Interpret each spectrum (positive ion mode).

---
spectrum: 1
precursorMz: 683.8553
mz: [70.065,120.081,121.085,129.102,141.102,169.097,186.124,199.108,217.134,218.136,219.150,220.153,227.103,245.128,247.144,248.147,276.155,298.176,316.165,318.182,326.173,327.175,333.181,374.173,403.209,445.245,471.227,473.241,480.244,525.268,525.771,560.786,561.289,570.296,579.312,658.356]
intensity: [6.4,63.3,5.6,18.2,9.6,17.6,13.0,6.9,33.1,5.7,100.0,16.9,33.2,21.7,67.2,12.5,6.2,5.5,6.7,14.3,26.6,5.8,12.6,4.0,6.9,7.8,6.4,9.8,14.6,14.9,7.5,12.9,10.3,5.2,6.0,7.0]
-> Small ions: 169.097 C8H13N2O2+, 141.102 C7H13N2O+, 129.102 C6H13N2O+, 120.081 C8H10N+, 70.065 C4H8N+. tR 282 s.

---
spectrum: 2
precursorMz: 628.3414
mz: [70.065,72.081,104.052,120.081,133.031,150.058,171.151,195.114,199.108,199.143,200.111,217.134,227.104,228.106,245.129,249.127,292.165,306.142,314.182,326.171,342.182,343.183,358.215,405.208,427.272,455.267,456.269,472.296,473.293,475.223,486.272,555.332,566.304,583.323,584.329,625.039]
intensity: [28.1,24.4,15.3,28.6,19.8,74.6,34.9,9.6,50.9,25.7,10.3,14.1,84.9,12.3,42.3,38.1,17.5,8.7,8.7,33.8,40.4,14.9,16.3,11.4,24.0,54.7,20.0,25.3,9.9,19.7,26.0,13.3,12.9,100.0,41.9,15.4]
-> Small ions: 120.081 C8H10N+, 72.081 C4H10N+, 70.065 C4H8N+. tR 293 s.

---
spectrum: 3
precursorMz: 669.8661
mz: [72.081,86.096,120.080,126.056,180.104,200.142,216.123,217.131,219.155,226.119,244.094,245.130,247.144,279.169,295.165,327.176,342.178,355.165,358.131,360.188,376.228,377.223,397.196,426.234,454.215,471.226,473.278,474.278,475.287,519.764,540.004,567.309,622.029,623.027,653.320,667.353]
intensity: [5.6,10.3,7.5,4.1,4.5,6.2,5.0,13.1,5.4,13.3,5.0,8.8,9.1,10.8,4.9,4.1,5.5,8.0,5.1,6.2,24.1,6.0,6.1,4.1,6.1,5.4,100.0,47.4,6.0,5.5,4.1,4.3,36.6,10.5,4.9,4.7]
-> Small ions: 86.096 C5H12N+, 72.081 C4H10N+. tR 282 s.

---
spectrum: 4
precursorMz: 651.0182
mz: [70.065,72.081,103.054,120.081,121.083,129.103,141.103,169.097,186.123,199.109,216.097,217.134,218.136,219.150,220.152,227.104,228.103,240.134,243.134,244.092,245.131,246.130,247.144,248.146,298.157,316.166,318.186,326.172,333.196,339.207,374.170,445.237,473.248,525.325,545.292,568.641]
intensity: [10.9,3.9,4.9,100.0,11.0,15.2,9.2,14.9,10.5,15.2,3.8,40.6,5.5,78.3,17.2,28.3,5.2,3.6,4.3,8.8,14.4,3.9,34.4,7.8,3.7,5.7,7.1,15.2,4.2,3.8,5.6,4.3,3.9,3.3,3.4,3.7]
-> Small ions: 169.097 C8H13N2O2+, 120.081 C8H10N+, 70.065 C4H8N+. tR 282 s.

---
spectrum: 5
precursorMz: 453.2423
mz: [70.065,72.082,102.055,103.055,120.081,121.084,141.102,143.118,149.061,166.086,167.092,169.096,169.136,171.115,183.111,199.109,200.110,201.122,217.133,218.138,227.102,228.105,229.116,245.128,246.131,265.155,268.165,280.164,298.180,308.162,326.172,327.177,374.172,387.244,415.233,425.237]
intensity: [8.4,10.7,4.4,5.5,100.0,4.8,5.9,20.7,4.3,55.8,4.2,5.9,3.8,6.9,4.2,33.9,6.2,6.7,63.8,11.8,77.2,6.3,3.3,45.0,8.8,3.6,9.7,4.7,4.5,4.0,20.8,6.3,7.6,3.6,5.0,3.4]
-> Small ions: 143.118 C7H15N2O+, 141.102 C7H13N2O+, 120.081 C8H10N+, 103.055 C8H7+, 70.065 C4H8N+. tR 288 s.

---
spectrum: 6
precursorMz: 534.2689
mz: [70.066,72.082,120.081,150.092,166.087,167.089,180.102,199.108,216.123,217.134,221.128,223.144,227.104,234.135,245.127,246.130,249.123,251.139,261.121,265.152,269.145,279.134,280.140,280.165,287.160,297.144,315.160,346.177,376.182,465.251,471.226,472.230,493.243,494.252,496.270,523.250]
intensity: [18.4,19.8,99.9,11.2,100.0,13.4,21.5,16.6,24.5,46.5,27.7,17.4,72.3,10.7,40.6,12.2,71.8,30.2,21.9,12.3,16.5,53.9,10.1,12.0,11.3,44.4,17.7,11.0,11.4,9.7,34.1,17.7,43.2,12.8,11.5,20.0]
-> Small ions: 166.087 C9H12NO2+, 150.092 C9H12NO+, 120.081 C8H10N+. tR 285 s.

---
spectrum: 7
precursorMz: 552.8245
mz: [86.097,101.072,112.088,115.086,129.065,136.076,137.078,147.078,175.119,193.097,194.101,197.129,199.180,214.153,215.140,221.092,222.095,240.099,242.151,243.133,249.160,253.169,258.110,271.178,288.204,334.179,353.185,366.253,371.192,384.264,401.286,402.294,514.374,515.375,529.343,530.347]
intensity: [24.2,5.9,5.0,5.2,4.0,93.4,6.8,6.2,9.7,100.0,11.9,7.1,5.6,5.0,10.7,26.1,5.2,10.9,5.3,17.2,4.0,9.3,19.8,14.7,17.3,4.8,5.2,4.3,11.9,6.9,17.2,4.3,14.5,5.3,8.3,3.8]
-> Small ions: 136.076 C8H10NO+, 115.086 C5H11N2O+, 101.072 C4H9N2O+, 86.097 C5H12N+. tR 296 s.

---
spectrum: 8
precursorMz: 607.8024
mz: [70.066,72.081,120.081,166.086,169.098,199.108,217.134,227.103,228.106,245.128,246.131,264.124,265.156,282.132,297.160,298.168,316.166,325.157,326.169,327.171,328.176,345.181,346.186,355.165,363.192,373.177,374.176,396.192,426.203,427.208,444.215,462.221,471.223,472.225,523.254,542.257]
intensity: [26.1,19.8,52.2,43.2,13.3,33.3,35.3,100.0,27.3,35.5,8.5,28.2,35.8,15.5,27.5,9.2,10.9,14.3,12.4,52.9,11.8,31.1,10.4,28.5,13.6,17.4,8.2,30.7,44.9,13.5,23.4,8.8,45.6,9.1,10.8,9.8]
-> Small ions: 169.098 C8H13N2O2+, 120.081 C8H10N+, 70.066 C4H8N+. tR 302 s.

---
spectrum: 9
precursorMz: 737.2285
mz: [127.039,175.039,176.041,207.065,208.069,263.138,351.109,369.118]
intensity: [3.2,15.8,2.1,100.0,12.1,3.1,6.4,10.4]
assignment: [null,"C10H7O3+",null,"C11H11O4+",null,null,"C17H19O8+","C17H21O9+"]
-> Likely formula C34H42O19 ([M+H-H2O]+, ion C34H41O18+). Class: Cinnamic acids and derivatives. Confidence 0.95. tR 280 s.
Possible structures for C34H42O19 [M+H-H2O]+ (probability): 1,2-Disinapoylgentiobiose, COc1cc(C=CC(=O)OC2OC(COC3OC(CO)C(O)C(O)C3O)C(O)C(O)C2OC(=O)C=Cc2cc(OC)c(O)c(OC)c2)cc(OC)c1O, p=0.06 | 3',6-Disinapoylsucrose, COc1cc(C=CC(=O)OCC2OC(OC3(CO)OC(CO)C(O)C3OC(=O)C=Cc3cc(OC)c(O)c(OC)c3)C(O)C(O)C2O)cc(OC)c1O, p=0.06 | COc1cc(C=CC(=O)OCC2OC(CO)(OC3OC(CO)C(O)C(OC(=O)C=Cc4cc(OC)c(O)c(OC)c4)C3O)C(O)C2O)cc(OC)c1O, p=0.03 | other, p=0.85

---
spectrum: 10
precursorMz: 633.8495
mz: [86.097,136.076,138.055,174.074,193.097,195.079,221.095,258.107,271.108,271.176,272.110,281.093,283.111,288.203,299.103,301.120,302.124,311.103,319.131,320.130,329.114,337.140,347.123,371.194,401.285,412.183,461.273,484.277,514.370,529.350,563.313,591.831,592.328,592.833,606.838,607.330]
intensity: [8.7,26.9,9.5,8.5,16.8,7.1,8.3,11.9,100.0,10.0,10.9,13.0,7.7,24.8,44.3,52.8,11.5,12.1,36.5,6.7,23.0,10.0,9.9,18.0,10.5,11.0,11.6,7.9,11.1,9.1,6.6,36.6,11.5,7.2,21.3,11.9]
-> Mass differences fit HCN to 606.838. Small ions: 138.055 C7H8NO2+, 136.076 C8H10NO+, 86.097 C5H12N+. tR 294 s.

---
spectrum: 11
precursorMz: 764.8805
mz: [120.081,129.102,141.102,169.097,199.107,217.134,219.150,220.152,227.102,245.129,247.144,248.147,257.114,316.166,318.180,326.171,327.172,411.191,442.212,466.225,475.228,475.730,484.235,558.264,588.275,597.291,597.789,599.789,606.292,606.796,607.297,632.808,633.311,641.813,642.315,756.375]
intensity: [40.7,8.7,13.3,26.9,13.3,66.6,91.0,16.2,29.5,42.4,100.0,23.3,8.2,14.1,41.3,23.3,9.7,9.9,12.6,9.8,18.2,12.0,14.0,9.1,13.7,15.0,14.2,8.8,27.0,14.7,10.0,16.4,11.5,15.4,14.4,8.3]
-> Small ions: 169.097 C8H13N2O2+, 141.102 C7H13N2O+, 129.102 C6H13N2O+, 120.081 C8H10N+. tR 279 s.

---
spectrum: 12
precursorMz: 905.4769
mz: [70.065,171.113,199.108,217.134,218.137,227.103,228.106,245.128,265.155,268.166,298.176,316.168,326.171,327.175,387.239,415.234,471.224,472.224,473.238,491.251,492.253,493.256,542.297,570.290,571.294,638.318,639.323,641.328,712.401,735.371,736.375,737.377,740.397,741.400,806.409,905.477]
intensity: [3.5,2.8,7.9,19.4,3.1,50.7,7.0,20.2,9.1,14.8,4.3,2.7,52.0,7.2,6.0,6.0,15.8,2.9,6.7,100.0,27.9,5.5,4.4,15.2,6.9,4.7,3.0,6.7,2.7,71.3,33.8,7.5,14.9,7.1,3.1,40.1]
assignment: [null,null,"C9H15N2O3+","C13H17N2O+",null,"C10H15N2O4+",null,"C14H17N2O2+","C14H21N2O3+","C13H22N3O3+","C14H24N3O4+",null,"C15H24N3O5+",null,null,null,null,null,"C23H37O10+",null,null,null,null,null,null,null,null,null,null,"C38H51N6O9+",null,null,"C37H54N7O9+",null,null,"C46H65N8O11+ precursor"]
-> Likely CC(NC(=O)C(N)C(C)C)C(=O)N1CCCC1C(=O)NC(Cc1ccccc1)C(=O)N1CCCC1C(=O)NC(CCC(=O)O)C(=O)NC(C(=O)NC(Cc1ccccc1)C(=O)O)C(C)C or a close isomer (C46H64N8O11, [M+H]+). Class: Carboxylic acids and derivatives. Confidence 0.78. tR 288 s.
Possible structures for C46H64N8O11 [M+H]+ (probability): CC(NC(=O)C(N)C(C)C)C(=O)N1CCCC1C(=O)NC(Cc1ccccc1)C(=O)N1CCCC1C(=O)NC(CCC(=O)O)C(=O)NC(C(=O)NC(Cc1ccccc1)C(=O)O)C(C)C, p=0.78 | other, p=0.22

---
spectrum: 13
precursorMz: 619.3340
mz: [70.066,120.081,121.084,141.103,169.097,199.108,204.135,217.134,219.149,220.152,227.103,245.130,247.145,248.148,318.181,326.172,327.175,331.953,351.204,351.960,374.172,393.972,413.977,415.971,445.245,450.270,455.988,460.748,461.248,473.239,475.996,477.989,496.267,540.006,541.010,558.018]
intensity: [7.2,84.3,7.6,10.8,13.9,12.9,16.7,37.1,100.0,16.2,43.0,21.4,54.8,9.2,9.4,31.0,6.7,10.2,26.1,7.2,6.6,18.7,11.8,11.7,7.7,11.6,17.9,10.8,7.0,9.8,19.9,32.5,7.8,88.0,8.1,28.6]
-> Small ions: 169.097 C8H13N2O2+, 141.103 C7H13N2O+, 120.081 C8H10N+, 70.066 C4H8N+. tR 281 s.

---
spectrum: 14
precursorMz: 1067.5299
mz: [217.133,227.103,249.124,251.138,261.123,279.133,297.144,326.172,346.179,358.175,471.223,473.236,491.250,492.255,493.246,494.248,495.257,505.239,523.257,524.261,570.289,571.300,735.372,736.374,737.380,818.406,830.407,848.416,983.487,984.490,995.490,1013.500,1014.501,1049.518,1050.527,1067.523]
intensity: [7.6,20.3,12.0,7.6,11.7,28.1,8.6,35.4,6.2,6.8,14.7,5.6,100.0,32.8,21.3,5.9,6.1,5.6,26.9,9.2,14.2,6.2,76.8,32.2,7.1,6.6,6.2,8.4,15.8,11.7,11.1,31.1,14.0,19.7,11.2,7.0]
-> Mass differences fit H2O to 1049.518, 3 H2O to 1013.500. tR 287 s.

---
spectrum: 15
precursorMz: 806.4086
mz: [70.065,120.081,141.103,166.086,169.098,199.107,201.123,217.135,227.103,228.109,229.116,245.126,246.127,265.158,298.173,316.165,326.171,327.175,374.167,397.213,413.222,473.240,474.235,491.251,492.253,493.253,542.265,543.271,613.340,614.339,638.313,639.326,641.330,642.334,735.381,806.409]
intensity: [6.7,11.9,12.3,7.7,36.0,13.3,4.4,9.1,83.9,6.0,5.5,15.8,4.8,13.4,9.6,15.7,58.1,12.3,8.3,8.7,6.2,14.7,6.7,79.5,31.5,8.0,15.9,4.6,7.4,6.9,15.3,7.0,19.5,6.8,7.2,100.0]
assignment: ["C4H8N+","C8H10N+","C7H13N2O+","C9H12NO2+","C8H13N2O2+","C9H15N2O3+","C9H17N2O3+","C13H17N2O+",null,null,null,null,null,"C17H19N3+•","C9H24N5O6+","C15H20N6O2+•","C15H24N3O5+",null,null,null,"C27H29N2O2+",null,null,"C24H35N4O7+",null,null,"C32H36N3O5+",null,"C36H45N4O5+",null,null,null,"C32H45N6O8+",null,null,"C41H56N7O10+ precursor"]
-> Likely CC(N)C(=O)N1CCCC1C(=O)NC(Cc1ccccc1)C(=O)N1CCCC1C(=O)NC(CCC(=O)O)C(=O)NC(C(=O)NC(Cc1ccccc1)C(=O)O)C(C)C or a close isomer (C41H55N7O10, [M+H]+). Confidence 0.74. tR 282 s.
Possible structures for C41H55N7O10 [M+H]+ (probability): CC(N)C(=O)N1CCCC1C(=O)NC(Cc1ccccc1)C(=O)N1CCCC1C(=O)NC(CCC(=O)O)C(=O)NC(C(=O)NC(Cc1ccccc1)C(=O)O)C(C)C, p=0.74 | other, p=0.26

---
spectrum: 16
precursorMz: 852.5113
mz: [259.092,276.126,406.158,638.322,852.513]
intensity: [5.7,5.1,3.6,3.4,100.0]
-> Tentative composition C45H74NO14+. A better scan would help confirm this. tR 288 s.

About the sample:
Source given for the study: food metagenome
Acquired on: maXis
Preparation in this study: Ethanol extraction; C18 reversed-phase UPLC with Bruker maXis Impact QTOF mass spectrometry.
Extract: ethanol
Material: food
Method: C18 RP-UPLC, Bruker maXis Impact QTOF
Dataset: ONR - Human Diet - QTOF
MassIVE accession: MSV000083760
